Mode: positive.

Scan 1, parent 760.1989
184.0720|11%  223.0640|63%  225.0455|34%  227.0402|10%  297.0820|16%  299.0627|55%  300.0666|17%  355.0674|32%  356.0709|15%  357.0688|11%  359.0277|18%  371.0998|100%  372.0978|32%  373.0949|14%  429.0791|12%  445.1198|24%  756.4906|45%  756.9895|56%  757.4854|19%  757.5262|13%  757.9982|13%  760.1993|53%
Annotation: Reads as siloxane background ion. This scan alone may not settle the call. Confidence 0.93. Eluted at 12.2 min.

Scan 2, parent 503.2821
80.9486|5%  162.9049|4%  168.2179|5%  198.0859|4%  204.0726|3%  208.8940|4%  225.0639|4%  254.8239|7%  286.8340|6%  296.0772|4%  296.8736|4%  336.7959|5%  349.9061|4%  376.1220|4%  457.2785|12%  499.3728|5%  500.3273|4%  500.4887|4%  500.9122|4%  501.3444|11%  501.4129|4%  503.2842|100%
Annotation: Neutral losses: CH2O2 to 457.2785. No confident formula. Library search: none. Eluted at 12.3 min.

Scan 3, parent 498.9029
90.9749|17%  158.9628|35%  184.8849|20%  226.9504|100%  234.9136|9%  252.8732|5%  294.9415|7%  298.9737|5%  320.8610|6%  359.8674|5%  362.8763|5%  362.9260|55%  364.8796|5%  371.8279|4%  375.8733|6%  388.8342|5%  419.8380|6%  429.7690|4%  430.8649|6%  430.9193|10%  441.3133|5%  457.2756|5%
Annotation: Reads as inorganic or metal-containing ion. This scan alone may not settle the call. Confidence 0.78. Eluted at 14.6 min.

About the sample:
Source: Mus musculus
MS platform: maXis
Run details: material: fluid; treatment: poly I:C, no Streptococcus
Title: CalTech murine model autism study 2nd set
